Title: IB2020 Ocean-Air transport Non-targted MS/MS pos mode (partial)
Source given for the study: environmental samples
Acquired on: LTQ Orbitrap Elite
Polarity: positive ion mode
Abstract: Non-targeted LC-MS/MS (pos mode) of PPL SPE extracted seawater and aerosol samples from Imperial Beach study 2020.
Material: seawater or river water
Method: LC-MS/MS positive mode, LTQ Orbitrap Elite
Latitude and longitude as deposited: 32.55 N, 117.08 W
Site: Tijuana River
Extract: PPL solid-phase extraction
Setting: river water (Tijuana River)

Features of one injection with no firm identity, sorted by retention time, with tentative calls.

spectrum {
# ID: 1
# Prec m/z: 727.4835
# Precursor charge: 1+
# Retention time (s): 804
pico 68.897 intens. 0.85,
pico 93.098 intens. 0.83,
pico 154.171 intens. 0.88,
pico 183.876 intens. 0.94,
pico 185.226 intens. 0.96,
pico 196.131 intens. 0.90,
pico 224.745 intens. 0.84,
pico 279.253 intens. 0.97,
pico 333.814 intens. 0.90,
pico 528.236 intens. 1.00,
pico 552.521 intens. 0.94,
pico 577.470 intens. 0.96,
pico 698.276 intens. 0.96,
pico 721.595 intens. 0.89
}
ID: Best ion formula, uncertain: C45H69NaO4P+. Another ion of the same compound would help confirm this.

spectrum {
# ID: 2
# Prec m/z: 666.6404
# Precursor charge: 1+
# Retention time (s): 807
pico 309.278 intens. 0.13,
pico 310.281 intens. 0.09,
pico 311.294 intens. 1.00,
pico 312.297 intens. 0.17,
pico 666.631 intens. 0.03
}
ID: Tentative formulas, best first: C42H84NO4+ 0.79. If C42H84NO4+: main product ions: 311.294 C20H39O2+, 309.278 C20H37O2+.

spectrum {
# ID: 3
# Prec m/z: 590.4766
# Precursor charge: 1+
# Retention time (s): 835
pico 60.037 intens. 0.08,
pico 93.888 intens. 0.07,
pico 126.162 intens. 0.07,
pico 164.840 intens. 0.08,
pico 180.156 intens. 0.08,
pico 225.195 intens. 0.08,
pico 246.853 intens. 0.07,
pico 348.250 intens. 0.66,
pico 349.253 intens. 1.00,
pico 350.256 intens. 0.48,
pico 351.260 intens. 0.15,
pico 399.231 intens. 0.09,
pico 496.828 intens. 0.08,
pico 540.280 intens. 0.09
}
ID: Ion formula C34H65NNaO5+; adduct and structure open. This scan alone may not settle the call. Some main peaks are unassigned, so the spectrum may be mixed.

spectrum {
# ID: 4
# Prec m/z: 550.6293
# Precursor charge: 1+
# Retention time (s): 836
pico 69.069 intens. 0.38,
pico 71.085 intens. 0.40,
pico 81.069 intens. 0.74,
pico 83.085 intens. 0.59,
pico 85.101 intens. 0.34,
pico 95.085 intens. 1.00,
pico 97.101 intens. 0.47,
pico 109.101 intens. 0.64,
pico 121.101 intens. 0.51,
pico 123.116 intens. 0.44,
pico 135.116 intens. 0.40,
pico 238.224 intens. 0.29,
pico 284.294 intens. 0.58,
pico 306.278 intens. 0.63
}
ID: Fragments with one fitting formula: 109.101 C8H13+, 95.085 C7H11+, 81.069 C6H9+. Tentative formulas, best first: C38H80N+ 0.35.

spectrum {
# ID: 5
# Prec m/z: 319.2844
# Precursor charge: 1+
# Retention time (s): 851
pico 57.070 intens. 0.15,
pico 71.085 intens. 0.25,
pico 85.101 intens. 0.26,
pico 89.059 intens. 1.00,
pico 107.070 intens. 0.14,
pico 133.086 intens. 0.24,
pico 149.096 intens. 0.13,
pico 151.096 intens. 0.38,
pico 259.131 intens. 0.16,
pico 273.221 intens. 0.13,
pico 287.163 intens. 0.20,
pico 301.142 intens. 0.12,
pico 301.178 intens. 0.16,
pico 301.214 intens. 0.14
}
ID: Peaks explained: 151.096 C6H15O4+, 85.101 C6H13+, 71.085 C5H11+, 57.070 C4H9+. Likely Triethylene Glycol Monododecyl Ether, CCCCCCCCCCCCOCCOCCOCCO or a close isomer (C18H38O4, [M+H]+). Likely class: Organooxygen compounds. Estimated probability 0.71.
Ranked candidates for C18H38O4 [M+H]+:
- Triethylene Glycol Monododecyl Ether, CCCCCCCCCCCCOCCOCCOCCO 0.42
- something else 0.58

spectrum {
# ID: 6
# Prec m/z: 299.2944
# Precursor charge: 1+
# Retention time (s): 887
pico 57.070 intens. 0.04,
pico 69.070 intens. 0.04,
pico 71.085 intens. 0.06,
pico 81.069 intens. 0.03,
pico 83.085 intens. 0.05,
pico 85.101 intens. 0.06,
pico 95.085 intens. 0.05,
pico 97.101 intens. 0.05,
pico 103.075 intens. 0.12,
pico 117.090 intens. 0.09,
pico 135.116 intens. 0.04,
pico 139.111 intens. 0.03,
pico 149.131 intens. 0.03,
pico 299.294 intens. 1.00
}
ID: [M+H]+ of C19H38O2; a weak lead is Methyl stearate, CCCCCCCCCCCCCCCCCC(=O)OC or something close to it. Likely class: Fatty Acyls. Estimated probability 0.51.
Ranked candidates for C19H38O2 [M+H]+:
- Methyl stearate, CCCCCCCCCCCCCCCCCC(=O)OC 0.43
- something else 0.57

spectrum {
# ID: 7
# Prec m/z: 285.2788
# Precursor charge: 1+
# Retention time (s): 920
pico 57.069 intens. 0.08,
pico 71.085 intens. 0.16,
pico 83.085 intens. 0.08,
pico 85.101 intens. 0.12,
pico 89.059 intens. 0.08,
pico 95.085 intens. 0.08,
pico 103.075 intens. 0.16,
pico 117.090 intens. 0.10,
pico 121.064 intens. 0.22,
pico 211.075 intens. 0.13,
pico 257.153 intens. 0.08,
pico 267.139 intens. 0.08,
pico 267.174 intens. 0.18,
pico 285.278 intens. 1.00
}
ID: C18H37O2+; most likely C18H36O2 as [M+H]+. No structure assigned. Estimated probability 0.97.

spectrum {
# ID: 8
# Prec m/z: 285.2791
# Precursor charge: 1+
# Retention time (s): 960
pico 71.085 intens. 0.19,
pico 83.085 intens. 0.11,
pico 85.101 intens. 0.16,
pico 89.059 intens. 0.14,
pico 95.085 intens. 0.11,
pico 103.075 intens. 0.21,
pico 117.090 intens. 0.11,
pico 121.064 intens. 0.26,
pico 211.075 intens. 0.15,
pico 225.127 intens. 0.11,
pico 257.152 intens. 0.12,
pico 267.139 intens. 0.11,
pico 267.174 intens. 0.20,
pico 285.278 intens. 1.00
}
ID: Fragments: 103.075 C5H11O2+, 71.085 C5H11+. C18H37O2+; most likely C18H36O2 as [M+H]+. No structure assigned.
